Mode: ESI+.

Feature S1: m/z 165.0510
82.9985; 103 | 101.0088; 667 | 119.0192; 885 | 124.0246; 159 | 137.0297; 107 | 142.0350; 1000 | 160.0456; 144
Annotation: Reads as magnesium adduct ion (MgC6H9N2O2+). (p = 0.94). CE 27.5.

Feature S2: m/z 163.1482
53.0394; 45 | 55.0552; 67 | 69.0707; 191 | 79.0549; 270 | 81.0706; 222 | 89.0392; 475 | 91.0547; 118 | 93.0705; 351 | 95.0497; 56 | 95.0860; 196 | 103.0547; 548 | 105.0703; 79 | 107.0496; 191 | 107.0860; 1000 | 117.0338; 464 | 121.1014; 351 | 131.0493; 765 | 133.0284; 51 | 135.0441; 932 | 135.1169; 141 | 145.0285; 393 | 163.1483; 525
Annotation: Ion formula C12H19+; adduct and structure open. CE 27.5.

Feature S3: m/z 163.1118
55.0187; 213 [C3H3O+] | 67.0550; 241 [C5H7+ loss of C6H8O] | 79.0549; 660 [C6H7+ loss of C5H8O] | 81.0706; 274 [C6H9+ loss of C5H6O] | 89.0392; 557 [C7H5+ loss of C4H10O] | 91.0548; 362 [C7H7+ loss of C4H8O] | 93.0704; 772 [C7H9+ loss of C4H6O] | 95.0861; 230 [C7H11+ loss of C4H4O] | 103.0546; 226 [C8H7+ loss of C3H8O] | 105.0703; 378 [C8H9+ loss of C3H6O] | 107.0496; 432 [C7H7O+ loss of C4H8] | 107.0859; 633 [C8H11+ loss of C3H4O] | 117.0339; 523 | 117.0702; 481 [C9H9+ loss of C2H6O] | 119.0858; 258 [C9H11+ loss of C2H4O] | 121.0650; 250 [C8H9O+ loss of C3H6] | 131.0494; 306 | 135.0441; 1000 | 135.1169; 421 [C10H15+ loss of CO] | 145.0286; 404 | 145.1013; 679 [C11H13+ loss of H2O] | 163.1118; 979 [C11H15O+ (precursor)]
Annotation: Ion formula C11H15O+; adduct and structure open. (p = 1.00). CE 27.5.

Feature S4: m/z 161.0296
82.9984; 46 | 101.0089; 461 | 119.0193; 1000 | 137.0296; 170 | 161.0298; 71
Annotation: Reads as magnesium adduct ion (MgC4H9O5+). (p = 0.83). CE 27.5.

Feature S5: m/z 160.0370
116.0474; 1000 [C6H7NNa+ loss of CO2] | 160.0371; 174 [C7H7NNaO2+ (precursor)]
Annotation: Ion C7H7NNaO2+, likely [M+Na]+ of C7H7NO2; structure open. (p = 0.87). CE 27.5.
Possible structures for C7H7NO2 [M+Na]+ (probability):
  0.28 3-Methylpicolinic acid, Cc1cccnc1C(=O)O
  0.12 Trigonelline, C[n+]1cccc(C(=O)[O-])c1
  0.04 6-methylpyridine-2-carboxylic acid, Cc1cccc(C(=O)O)n1
  0.56 something else

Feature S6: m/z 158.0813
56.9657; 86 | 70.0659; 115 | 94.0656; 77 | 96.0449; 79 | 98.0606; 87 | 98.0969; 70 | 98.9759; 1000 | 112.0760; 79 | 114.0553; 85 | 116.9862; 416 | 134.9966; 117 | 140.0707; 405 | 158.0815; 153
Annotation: Ion C7H12NO3+, likely [M+H]+ of C7H11NO3; structure open. Some main peaks are unassigned, so the spectrum may be mixed. CE 27.5.

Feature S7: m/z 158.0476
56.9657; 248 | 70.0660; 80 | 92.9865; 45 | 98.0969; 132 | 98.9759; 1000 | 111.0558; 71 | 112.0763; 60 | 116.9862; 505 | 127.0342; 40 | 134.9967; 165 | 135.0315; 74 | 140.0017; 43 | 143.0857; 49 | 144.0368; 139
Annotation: Unassigned. CE 27.5.

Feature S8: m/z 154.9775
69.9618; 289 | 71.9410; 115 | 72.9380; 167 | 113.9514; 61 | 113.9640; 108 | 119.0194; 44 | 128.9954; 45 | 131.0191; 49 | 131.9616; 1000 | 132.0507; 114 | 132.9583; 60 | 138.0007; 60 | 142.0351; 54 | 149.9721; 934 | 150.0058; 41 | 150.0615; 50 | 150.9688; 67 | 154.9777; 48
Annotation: Likely inorganic or metal-containing ion. (p = 0.80). CE 27.5.

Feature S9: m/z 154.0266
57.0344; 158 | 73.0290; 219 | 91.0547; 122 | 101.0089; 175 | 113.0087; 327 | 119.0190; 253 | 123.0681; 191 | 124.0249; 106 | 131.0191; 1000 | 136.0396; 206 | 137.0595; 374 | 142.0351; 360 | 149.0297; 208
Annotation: Low-mass fragments fit 73.0290 C3H5O2+. CE 27.5.

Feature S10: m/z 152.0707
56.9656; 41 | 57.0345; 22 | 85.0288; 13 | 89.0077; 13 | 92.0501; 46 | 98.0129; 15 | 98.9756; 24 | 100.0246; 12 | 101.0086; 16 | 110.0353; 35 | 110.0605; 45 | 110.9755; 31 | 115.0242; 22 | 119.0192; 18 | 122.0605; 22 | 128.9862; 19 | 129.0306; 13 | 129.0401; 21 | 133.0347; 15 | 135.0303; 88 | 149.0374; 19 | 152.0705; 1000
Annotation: Ion C8H10NO2+, likely [M+H]+ of C8H9NO2; structure open. CE 27.5.

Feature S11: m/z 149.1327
53.0394; 76 [C4H5+ loss of C7H12] | 55.0552; 93 [C4H7+ loss of C7H10] | 65.0394; 736 [C5H5+ loss of C6H12] | 67.0550; 52 [C5H7+ loss of C6H10] | 69.0708; 143 [C5H9+ loss of C6H8] | 79.0550; 183 [C6H7+ loss of C5H10] | 81.0705; 98 [C6H9+ loss of C5H8] | 89.0391; 60 | 91.0549; 279 [C7H7+ loss of C4H10] | 93.0340; 222 | 93.0705; 562 [C7H9+ loss of C4H8] | 95.0499; 48 | 103.0547; 90 | 105.0703; 264 [C8H9+ loss of C3H8] | 107.0861; 734 [C8H11+ loss of C3H6] | 111.0446; 110 | 119.0861; 52 [C9H11+ loss of C2H6] | 121.0288; 1000 | 121.0398; 288 | 121.0649; 55 | 121.1015; 543 [C9H13+ loss of C2H4] | 149.1328; 317 [C11H17+ (precursor)]
Annotation: Ion formula C11H17+; adduct and structure open. (p = 1.00). CE 27.5.

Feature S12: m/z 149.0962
55.0186; 30 [C3H3O+ loss of C7H10] | 65.0395; 413 [C5H5+ loss of C5H8O] | 79.0549; 141 [C6H7+ loss of C4H6O] | 81.0706; 61 [C6H9+ loss of C4H4O] | 91.0548; 211 [C7H7+ loss of C3H6O] | 93.0341; 82 [C6H5O+ loss of C4H8] | 93.0705; 398 [C7H9+ loss of C3H4O] | 103.0546; 71 [C8H7+ loss of C2H6O] | 105.0703; 247 [C8H9+ loss of C2H4O] | 106.0781; 27 | 107.0496; 29 [C7H7O+ loss of C3H6] | 107.0860; 123 [C8H11+ loss of C2H2O] | 111.0444; 48 | 116.0624; 30 | 119.0859; 40 [C9H11+ loss of CH2O] | 121.0287; 566 | 121.0398; 152 | 121.0649; 73 [C8H9O+ loss of C2H4] | 121.1015; 275 [C9H13+ loss of CO] | 131.0492; 38 | 131.0857; 48 [C10H11+ loss of H2O] | 149.0963; 1000 [C10H13O+ (precursor)]
Annotation: Ion formula C10H13O+; adduct and structure open. (p = 1.00). CE 27.5.

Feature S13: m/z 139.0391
55.0188; 40 [C3H3O+ loss of C4H4O2] | 55.0550; 16 [C4H7+ loss of C3O3] | 56.9657; 159 | 65.0394; 61 [C5H5+ loss of C2H2O3] | 67.0187; 11 [C4H3O+ loss of C3H4O2] | 67.0550; 15 [C5H7+ loss of C2O3] | 68.9979; 48 [C3HO2+ loss of C4H6O] | 69.0344; 20 [C4H5O+ loss of C3H2O2] | 83.0499; 53 [C5H7O+ loss of C2O2] | 93.0341; 45 [C6H5O+ loss of CH2O2] | 97.0288; 19 [C5H5O2+ loss of C2H2O] | 98.9759; 57 | 111.0445; 206 [C6H7O2+ loss of CO] | 116.9863; 23 | 121.0284; 10 [C7H5O2+ loss of H2O] | 139.0391; 1000 [C7H7O3+ (precursor)]
Annotation: Ion C7H7O3+, likely [M+H]+ of C7H6O3; structure open. (p = 0.79). CE 27.5.
Possible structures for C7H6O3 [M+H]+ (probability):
  0.08 O=c1ccc(O)ccc1O (in silico)
  0.07 O=c1ccc(O)cc(O)c1 (in silico)
  0.85 something else

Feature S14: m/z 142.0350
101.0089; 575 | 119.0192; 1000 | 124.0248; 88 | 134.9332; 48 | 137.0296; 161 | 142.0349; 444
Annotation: Reads as magnesium adduct ion (MgC4H8NO3+). (p = 0.95). CE 27.5.

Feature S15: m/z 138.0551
53.0393; 6 [C4H5+ loss of C3H3NO2] | 65.0393; 8 [C5H5+ loss of C2H3NO2] | 67.0551; 6 [C5H7+ loss of C2HNO2] | 78.0346; 7 [C5H4N+ loss of C2H4O2] | 91.0547; 7 | 92.0501; 66 [C6H6N+ loss of CH2O2] | 93.0704; 17 | 94.0657; 133 [C6H8N+ loss of CO2] | 96.0450; 18 [C5H6NO+ loss of C2H2O] | 103.0544; 12 | 110.0605; 60 [C6H8NO+ loss of CO] | 121.0651; 141 | 138.0551; 1000 [C7H8NO2+ (precursor)]
Annotation: Ion formula C7H8NO2+; adduct and structure open. Likely class: Pyridines and derivatives. (p = 1.00). CE 27.5.

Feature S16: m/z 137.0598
53.0393; 17 [C4H5+ loss of C4H4O2] | 53.9674; 14 | 65.0391; 19 [C5H5+ loss of C3H4O2] | 67.0548; 14 [C5H7+ loss of C3H2O2] | 69.0342; 34 [C4H5O+ loss of C4H4O] | 70.9103; 37 | 79.0548; 36 [C6H7+ loss of C2H2O2] | 81.0342; 16 [C5H5O+ loss of C3H4O] | 81.0706; 94 [C6H9+ loss of C2O2] | 91.0547; 61 [C7H7+ loss of CH2O2] | 92.0501; 77 | 93.0704; 19 [C7H9+ loss of CO2] | 94.0419; 34 [C6H6O+•] | 94.0658; 117 | 95.0497; 30 [C6H7O+ loss of C2H2O] | 96.0452; 15 | 109.0651; 63 [C7H9O+ loss of CO] | 110.0604; 70 | 119.0500; 28 [C8H7O+ loss of H2O] | 121.0649; 24 | 122.0367; 63 [C7H6O2+•] | 137.0598; 1000 [C8H9O2+ (precursor)]
Annotation: Ion C8H9O2+, likely [M+H]+ of C8H8O2; structure open. (p = 0.78). CE 27.5.
Possible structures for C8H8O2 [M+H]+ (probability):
  0.28 alpha-Methyl-2-furanacrolein, CC(C=O)=Cc1ccco1
  0.11 3-(3-Furanyl)-2-methyl-2-propenal, CC(C=O)=Cc1ccoc1
  0.10 3-(3-methylfuran-2-yl)prop-2-enal, Cc1ccoc1C=CC=O
  0.51 something else

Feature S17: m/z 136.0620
94.0406; 28 [C4H4N3+ loss of CH2N2] | 119.0356; 78 [C5H3N4+ loss of NH3] | 136.0619; 1000 [C5H6N5+ (precursor)]
Annotation: Ion formula C5H6N5+; adduct and structure open. (p = 1.00). CE 27.5.

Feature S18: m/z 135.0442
53.0394; 92 [C4H5+ loss of C4H2O2] | 55.0550; 53 | 56.9657; 84 | 69.0705; 34 | 79.0549; 335 [C6H7+ loss of C2O2] | 81.0706; 34 | 89.0392; 809 [C7H5+ loss of CH2O2] | 91.0548; 185 [C7H7+ loss of CO2] | 93.0704; 263 | 95.0497; 75 | 105.0450; 33 | 105.0704; 84 | 107.0496; 247 [C7H7O+ loss of CO] | 107.0859; 477 | 117.0338; 376 [C8H5O+ loss of H2O] | 119.0860; 39 | 135.0442; 1000 [C8H7O2+ (precursor)]
Annotation: Ion C8H7O2+, likely [M+H]+ of C8H6O2; structure open. (p = 0.82). CE 27.5.
Possible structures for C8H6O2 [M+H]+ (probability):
  0.05 Phthalide, O=C1OCc2ccccc21
  0.05 cycloocta-2,5,7-triene-1,4-dione, O=c1ccccc(=O)cc1
  0.04 4H-1-benzofuran-2-one, O=C1C=C2CC=CC=C2O1
  0.03 Phthalaldehyde, O=Cc1ccccc1C=O
  0.83 something else

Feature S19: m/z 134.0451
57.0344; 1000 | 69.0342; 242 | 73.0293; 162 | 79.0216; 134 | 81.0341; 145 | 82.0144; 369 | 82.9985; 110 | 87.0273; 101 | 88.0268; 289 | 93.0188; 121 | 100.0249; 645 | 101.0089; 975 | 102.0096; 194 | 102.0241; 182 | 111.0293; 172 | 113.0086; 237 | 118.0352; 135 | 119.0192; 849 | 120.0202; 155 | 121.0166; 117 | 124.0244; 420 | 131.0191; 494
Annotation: Low-mass fragments fit 81.0341 C5H5O+, 69.0342 C4H5O+. CE 27.5.

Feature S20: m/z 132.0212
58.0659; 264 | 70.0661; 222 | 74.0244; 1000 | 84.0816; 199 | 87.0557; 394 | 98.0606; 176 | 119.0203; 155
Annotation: Unassigned. CE 27.5.

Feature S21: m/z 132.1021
86.0971; 1000 [C5H12N+ loss of CH2O2]
Annotation: Likely Isoleucine, CCC(C)C(N)C(=O)O or a close isomer (C6H13NO2, [M+H]+). (p = 0.83). CE 27.5.
Possible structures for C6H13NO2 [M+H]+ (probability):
  0.83 Isoleucine, CCC(C)C(N)C(=O)O
  0.17 something else

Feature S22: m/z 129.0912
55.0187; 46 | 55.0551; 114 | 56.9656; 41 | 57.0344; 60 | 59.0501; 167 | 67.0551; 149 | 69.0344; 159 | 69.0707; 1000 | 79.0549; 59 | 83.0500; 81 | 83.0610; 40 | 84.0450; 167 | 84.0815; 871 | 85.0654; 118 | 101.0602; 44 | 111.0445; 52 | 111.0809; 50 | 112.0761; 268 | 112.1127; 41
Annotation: Losses from the precursor: C2H4O2 to 69.0707. Low-mass fragments fit 85.0654 C5H9O+, 84.0815 C5H10N+, 84.0450 C4H6NO+. Often a marker: 84.0815 (lysine or pipecolate immonium), 84.0450 (glutamate or glutamine fragment); isomers are possible. CE 27.5.

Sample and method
Organism listed for the study: Coffea arabica
Acquired on: Q Exactive
Study: Reference metabolome of Coffea arabica, several tissues, redundant spectra removed
